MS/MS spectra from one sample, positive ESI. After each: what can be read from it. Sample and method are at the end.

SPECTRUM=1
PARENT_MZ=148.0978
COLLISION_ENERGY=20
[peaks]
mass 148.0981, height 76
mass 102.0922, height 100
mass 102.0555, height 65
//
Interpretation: Losses from the precursor: CH2O2 to 102.0922, C2H6O to 102.0555. The ion is C6H14NO3+. A better scan would help confirm this. Estimated probability 0.98. tR 8.6 min.

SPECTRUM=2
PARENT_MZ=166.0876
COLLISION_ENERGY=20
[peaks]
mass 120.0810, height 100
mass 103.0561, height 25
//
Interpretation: Losses from the precursor: CH2O2 to 120.0810. Likely Phenylalanine, NC(Cc1ccccc1)C(=O)O (C9H11NO2, [M+H]+). Class: Carboxylic acids and derivatives. A better scan would help confirm this. Estimated probability 0.89. tR 8.7 min.
Chance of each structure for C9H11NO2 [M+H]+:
Phenylalanine, NC(Cc1ccccc1)C(=O)O, p=0.89
none of these, p=0.11

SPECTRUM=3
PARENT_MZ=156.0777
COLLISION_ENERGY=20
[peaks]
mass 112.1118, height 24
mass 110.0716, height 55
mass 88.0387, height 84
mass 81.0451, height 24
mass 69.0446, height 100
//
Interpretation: Losses from the precursor: CH2O2 to 110.0716, C2H5NO2 to 81.0451. Main product ions: 110.0716 C5H8N3+, 88.0387 C3H6NO2+, 81.0451 C4H5N2+, 69.0446 C3H5N2+. Likely 3-(1-Pyrazolyl)-alanine, NC(Cn1cccn1)C(=O)O (C6H9N3O2, [M+H]+). Class: Carboxylic acids and derivatives. Estimated probability 0.78. tR 8.8 min.
Chance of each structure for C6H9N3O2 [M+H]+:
3-(1-Pyrazolyl)-alanine, NC(Cn1cccn1)C(=O)O, p=0.78
none of these, p=0.22

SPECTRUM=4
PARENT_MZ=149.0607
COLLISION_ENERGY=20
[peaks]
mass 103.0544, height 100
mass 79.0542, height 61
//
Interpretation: Losses from the precursor: CH2O2 to 103.0544. Fragment formulas: 103.0544 C8H7+, 79.0542 C6H7+. C9H9O2+; most likely C9H8O2 as [M+H]+. No structure assigned. Estimated probability 0.74. tR 8.9 min.
Chance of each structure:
3-Isochromanone, O=C1Cc2ccccc2CO1 as [M+H]+, p=0.07
Tropic acid, O=C(O)C(CO)c1ccccc1 as [M+H-H2O]+, p=0.04
none of these, p=0.89

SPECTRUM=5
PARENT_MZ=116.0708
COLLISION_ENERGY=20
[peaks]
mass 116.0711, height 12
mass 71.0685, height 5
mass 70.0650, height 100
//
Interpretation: Losses from the precursor: CH2O2 to 70.0650. The ion is C5H10NO2+. May be an in-source fragment. Estimated probability 1.00. tR 9.0 min.

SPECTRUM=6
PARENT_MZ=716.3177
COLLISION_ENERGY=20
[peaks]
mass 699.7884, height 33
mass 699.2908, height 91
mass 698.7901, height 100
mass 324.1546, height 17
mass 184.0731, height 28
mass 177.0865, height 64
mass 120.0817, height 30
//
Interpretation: Losses from the precursor: NH3 to 699.2908. Fragments with one fitting formula: 120.0817 C8H10N+. The spectrum may be mixed. tR 9.1 min.

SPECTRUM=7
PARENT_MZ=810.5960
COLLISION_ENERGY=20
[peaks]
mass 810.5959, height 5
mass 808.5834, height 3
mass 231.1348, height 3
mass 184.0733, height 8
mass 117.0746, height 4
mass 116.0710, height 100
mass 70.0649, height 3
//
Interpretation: Probably PC 38:4, C46H84NO8P, as [M+H]+. A better scan would help confirm this. Estimated probability 0.76. tR 9.1 min.

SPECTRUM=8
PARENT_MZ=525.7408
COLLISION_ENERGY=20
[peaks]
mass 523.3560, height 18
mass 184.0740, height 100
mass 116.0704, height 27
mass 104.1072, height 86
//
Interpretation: Likely multiply charged ion. Another ion of the same compound would help confirm this. Estimated probability 0.90. The spectrum may be mixed. tR 9.1 min.

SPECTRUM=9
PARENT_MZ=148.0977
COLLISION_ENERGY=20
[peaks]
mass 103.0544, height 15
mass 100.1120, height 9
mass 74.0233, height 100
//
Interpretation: The ion is C6H14NO3+. Estimated probability 1.00. tR 9.1 min.

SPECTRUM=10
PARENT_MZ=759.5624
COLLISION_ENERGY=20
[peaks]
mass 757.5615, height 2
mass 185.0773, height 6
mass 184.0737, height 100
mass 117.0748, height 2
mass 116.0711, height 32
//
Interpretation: Fragments: 184.0737 C5H15NO4P+, 116.0711 C5H10NO2+. Tentative composition C41H80N2O8P+. tR 9.1 min.

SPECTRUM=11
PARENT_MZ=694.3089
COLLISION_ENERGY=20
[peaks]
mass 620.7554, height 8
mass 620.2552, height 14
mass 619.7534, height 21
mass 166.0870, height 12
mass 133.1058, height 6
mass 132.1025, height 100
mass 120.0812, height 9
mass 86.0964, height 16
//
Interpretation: Fragments with one fitting formula: 86.0964 C5H12N+. Ranked ion formulas (unconfirmed): C34H48NO14+ (score 0.24, explains 71%). The spectrum may be mixed. tR 9.3 min.

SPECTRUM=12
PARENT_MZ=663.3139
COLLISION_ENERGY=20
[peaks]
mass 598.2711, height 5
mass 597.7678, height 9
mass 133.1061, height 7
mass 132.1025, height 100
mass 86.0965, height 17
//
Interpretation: Likely multiply charged ion. Another ion of the same compound would help confirm this. Estimated probability 0.90. The spectrum may be mixed. tR 9.4 min.

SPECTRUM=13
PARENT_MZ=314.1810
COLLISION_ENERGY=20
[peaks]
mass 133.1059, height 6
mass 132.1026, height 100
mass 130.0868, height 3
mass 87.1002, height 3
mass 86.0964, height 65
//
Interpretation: Fragments with one fitting formula: 86.0964 C5H12N+. Ranked ion formulas (unconfirmed): C12H28NO8+ (score 0.46, explains 83%); C16H28NO3S+ (score 0.17, explains 93%). tR 9.4 min.

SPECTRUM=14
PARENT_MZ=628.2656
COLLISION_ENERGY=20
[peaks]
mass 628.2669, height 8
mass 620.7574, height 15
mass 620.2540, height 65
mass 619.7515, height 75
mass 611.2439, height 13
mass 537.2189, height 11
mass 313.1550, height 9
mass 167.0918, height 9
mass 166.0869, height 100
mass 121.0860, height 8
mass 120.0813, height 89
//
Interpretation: Likely multiply charged ion. Another ion of the same compound would help confirm this. Estimated probability 0.90. tR 9.4 min.

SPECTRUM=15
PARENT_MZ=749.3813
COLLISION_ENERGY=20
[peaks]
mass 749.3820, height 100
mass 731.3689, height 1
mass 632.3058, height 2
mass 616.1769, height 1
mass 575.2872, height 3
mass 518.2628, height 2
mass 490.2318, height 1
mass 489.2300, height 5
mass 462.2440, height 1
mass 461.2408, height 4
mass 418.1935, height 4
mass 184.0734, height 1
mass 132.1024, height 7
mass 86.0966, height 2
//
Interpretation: Losses from the precursor: H2O to 731.3689. Fragments with one fitting formula: 86.0966 C5H12N+. tR 9.5 min.

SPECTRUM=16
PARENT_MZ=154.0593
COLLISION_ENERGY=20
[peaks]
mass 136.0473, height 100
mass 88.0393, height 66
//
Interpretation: Likely Creatine, CN(CC(=O)O)C(=N)N (C4H9N3O2, [M+Na]+). Another ion of the same compound would help confirm this. Estimated probability 0.82. tR 9.7 min.

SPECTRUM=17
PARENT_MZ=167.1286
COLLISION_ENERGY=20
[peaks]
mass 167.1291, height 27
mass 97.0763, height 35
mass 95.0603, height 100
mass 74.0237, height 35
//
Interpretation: Tentative composition C8H15N4+. Another ion of the same compound would help confirm this. Estimated probability 0.69. tR 9.7 min.

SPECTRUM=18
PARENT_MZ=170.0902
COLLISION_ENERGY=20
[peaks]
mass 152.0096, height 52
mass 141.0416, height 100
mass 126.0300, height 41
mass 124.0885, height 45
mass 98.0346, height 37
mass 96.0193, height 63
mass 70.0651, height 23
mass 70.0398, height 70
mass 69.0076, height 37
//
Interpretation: Fragments with one fitting formula: 70.0651 C4H8N+, 69.0076 C2HN2O+. tR 9.9 min.

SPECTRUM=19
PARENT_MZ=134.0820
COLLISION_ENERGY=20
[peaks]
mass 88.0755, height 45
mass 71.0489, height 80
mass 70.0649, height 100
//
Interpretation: Losses from the precursor: CH2O2 to 88.0755, CH2O2 + H2O to 70.0649. Main product ions: 71.0489 C4H7O+, 70.0649 C4H8N+. Likely NC(CCCO)C(=O)O (C5H11NO3, [M+H]+). Class: Carboxylic acids and derivatives. Estimated probability 0.74. tR 10.0 min.
Chance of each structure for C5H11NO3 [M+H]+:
NC(CCCO)C(=O)O, p=0.74
none of these, p=0.26

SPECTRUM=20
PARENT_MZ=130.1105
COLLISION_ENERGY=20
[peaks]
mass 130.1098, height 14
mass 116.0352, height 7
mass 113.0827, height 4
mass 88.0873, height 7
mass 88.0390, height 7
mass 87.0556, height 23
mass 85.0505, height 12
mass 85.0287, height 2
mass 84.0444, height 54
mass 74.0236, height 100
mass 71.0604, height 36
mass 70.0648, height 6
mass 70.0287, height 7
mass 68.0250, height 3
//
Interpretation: Fragment formulas: 88.0873 C3H10N3+, 71.0604 C3H7N2+. C4H12N5+; most likely C4H11N5 as [M+H]+. No structure assigned. Estimated probability 0.85. tR 10.6 min.

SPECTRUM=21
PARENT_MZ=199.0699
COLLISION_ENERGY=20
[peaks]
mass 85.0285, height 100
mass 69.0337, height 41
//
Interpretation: [M+Na]+ of C6H12N2O4; best candidate, uncertain: 2-amino-5-(carboxyamino)pentanoic acid, NC(CCCNC(=O)O)C(=O)O. Another ion of the same compound would help confirm this. Estimated probability 0.57. tR 10.6 min.

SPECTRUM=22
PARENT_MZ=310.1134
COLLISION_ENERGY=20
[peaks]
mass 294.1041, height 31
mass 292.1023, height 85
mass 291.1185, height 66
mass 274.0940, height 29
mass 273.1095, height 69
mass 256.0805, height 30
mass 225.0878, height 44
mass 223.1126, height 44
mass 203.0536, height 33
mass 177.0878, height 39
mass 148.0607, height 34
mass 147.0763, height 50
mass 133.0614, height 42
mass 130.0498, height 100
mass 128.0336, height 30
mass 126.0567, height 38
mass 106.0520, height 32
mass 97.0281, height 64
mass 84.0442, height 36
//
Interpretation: Losses from the precursor: H2O to 292.1023, 3 H2O to 256.0805, C6H10O5 to 148.0607, C6H12O6 to 130.0498. Assigned ions: 292.1023 C11H18NO8+, 148.0607 C5H10NO4+, 130.0498 C5H8NO3+, 126.0567 C6H8NO2+, 97.0281 C5H5O2+, 84.0442 C4H6NO+. Tentative composition C11H20NO9+. Estimated probability 0.71. tR 10.7 min.
Chance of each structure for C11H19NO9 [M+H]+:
Aceneuramic acid, CC(=O)NC(C(O)CC(=O)C(=O)O)C(O)C(O)C(O)CO, p=0.09
NC(CCC(=O)O)C(=O)OCC(O)C(O)C(O)C(O)C=O, p=0.04
none of these, p=0.87

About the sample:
Sample origin: Homo sapiens
Instrument: Bruker Impact II QqTOF
Sample metadata: clinical group: compensated NAFLD-related cirrhosis; method: HILIC; SeQuant ZIC-pHILIC Column; Bruker Impact II QqTOF; material: serum; chromatography: HILIC; SeQuant ZIC-pHILIC Column
Study: Cirrhosis-related metabolomics study
Accession: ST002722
